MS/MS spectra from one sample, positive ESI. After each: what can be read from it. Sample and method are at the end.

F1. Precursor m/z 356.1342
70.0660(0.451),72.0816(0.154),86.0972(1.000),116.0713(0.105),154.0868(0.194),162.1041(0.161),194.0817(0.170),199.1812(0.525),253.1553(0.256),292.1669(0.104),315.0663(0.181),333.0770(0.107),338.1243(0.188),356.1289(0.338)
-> Mass differences fit H2O to 338.1243, C6H10O5 to 194.0817. Best ion formula, uncertain: C16H22NO8+. It comes off at 7.3 min.

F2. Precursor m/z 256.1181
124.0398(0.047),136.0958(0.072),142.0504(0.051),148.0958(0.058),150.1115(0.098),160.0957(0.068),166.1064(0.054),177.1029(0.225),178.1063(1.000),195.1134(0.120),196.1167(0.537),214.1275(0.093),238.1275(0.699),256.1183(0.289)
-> Best ion formula, uncertain: C12H18NO5+. Another ion of the same compound would help confirm this. It comes off at 7.3 min.

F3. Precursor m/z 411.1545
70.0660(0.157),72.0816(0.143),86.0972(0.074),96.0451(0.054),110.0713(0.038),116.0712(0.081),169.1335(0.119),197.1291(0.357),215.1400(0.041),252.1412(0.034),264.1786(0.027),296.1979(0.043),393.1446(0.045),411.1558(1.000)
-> Small ions: 116.0712 C5H10NO2+, 110.0713 C5H8N3+, 96.0451 C5H6NO+, 86.0972 C5H12N+, 72.0816 C4H10N+, 70.0660 C4H8N+. Possible markers: 86.0972 (leucine or isoleucine immonium), 70.0660 (proline immonium). Tentative formulas, best first: C14H27N4O8S+ (score 0.16, explains 82%). It comes off at 7.3 min.

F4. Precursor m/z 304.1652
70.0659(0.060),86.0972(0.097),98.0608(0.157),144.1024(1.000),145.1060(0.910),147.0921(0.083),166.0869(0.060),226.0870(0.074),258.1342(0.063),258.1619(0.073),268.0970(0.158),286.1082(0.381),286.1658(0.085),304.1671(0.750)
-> C16H22N3O3+; most likely C16H21N3O3 as [M+H]+. No structure assigned. It comes off at 7.3 min.

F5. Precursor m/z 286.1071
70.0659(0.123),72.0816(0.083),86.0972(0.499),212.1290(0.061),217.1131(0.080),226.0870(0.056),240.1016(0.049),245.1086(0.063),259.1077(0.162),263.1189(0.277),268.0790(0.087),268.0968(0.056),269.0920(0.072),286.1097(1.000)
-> Mass differences fit H2O to 268.0968, C2H4O2 to 226.0870. Best ion formula, uncertain: C16H16NO4+. It comes off at 7.3 min.

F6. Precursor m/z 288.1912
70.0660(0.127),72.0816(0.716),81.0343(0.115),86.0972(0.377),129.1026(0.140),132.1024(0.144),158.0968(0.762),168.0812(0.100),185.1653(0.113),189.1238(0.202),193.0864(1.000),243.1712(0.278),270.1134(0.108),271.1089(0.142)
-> Mass differences fit CH3NO to 243.1712. Small ions: 132.1024 C6H14NO2+, 129.1026 C6H13N2O+, 86.0972 C5H12N+, 81.0343 C5H5O+, 72.0816 C4H10N+, 70.0660 C4H8N+. Tentative formulas, best first: C13H26N3O4+ (score 0.17, explains 71%). It comes off at 7.3 min.

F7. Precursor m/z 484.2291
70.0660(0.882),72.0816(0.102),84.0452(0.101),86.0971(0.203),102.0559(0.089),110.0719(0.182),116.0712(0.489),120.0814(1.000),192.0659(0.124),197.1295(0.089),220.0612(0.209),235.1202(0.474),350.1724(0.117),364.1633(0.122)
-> Best ion formula, uncertain: C22H34N3O9+. It comes off at 7.3 min.

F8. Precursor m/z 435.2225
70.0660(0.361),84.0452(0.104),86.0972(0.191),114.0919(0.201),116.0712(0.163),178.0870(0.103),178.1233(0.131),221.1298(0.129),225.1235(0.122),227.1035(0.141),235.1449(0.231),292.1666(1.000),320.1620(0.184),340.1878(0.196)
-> Small ions: 116.0712 C5H10NO2+, 114.0919 C6H12NO+, 86.0972 C5H12N+, 84.0452 C4H6NO+, 70.0660 C4H8N+. Possible markers: 86.0972 (leucine or isoleucine immonium), 70.0660 (proline immonium). It comes off at 7.3 min.

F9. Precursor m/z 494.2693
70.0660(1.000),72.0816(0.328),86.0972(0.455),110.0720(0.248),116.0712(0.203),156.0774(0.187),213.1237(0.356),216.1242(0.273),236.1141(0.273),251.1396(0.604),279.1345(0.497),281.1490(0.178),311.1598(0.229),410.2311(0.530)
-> Small ions: 156.0774 C6H10N3O2+, 116.0712 C5H10NO2+, 110.0720 C5H8N3+, 86.0972 C5H12N+, 72.0816 C4H10N+, 70.0660 C4H8N+. Possible markers: 110.0720 (histidine immonium), 86.0972 (leucine or isoleucine immonium), 70.0660 (proline immonium). It comes off at 7.3 min.

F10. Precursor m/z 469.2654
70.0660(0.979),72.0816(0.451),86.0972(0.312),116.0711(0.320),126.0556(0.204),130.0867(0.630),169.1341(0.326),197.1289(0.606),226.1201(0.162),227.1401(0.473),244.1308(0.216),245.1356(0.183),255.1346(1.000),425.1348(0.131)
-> Small ions: 169.1341 C9H17N2O+, 130.0867 C6H12NO2+, 126.0556 C6H8NO2+, 116.0711 C5H10NO2+, 86.0972 C5H12N+, 72.0816 C4H10N+, 70.0660 C4H8N+. Possible markers: 86.0972 (leucine or isoleucine immonium), 70.0660 (proline immonium). Tentative formulas, best first: C22H37N4O7+ (score 0.18, explains 90%). It comes off at 7.3 min.

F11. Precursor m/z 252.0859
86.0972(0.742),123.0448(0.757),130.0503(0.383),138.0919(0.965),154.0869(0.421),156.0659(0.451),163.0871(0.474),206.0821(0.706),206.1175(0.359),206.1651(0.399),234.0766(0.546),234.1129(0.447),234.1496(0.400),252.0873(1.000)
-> Mass differences fit H2O to 234.0766, CH2O2 to 206.0821, C5H7NO3 to 123.0448. Best ion formula, uncertain: C12H14NO5+. It comes off at 7.3 min.

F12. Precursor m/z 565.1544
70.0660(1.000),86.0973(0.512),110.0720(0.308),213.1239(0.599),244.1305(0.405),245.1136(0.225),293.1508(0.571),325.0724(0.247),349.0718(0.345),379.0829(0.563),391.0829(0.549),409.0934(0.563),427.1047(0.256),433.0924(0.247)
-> Small ions: 110.0720 C5H8N3+, 86.0973 C5H12N+, 70.0660 C4H8N+. Possible markers: 110.0720 (histidine immonium), 86.0973 (leucine or isoleucine immonium), 70.0660 (proline immonium). It comes off at 7.3 min.

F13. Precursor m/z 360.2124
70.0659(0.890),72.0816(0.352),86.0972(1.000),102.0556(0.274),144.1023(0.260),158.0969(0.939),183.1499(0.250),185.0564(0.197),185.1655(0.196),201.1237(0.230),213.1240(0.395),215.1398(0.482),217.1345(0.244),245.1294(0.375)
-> Best ion formula, uncertain: C16H30N3O6+. It comes off at 7.3 min.

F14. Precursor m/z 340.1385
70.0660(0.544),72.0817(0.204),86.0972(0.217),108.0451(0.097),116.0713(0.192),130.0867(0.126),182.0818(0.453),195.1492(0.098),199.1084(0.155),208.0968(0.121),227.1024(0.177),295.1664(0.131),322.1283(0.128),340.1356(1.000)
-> Mass differences fit C5H8O4 to 208.0968. Small ions: 130.0867 C6H12NO2+, 116.0713 C5H10NO2+, 108.0451 C6H6NO+, 86.0972 C5H12N+, 72.0817 C4H10N+, 70.0660 C4H8N+. Possible markers: 86.0972 (leucine or isoleucine immonium), 70.0660 (proline immonium). Tentative formulas, best first: C16H22NO7+ (score 0.85, explains 60%). Top candidate: [M+H]+ of C16H21NO7. It comes off at 7.3 min.

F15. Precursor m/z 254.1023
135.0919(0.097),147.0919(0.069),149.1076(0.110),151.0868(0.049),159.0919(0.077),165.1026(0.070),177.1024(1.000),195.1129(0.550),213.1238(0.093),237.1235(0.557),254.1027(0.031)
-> Best ion formula, uncertain: C12H16NO5+. This scan alone may not settle the call. Some main peaks are unassigned, so the spectrum may be mixed. It comes off at 7.3 min.

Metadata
Source given for the study: cereal vinegar sediment (food)
MS platform: Q Exactive HF-X
Sample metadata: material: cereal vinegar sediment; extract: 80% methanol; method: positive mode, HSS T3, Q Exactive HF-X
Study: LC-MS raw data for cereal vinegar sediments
Tags: cereal vinegar sediment, LC-MS
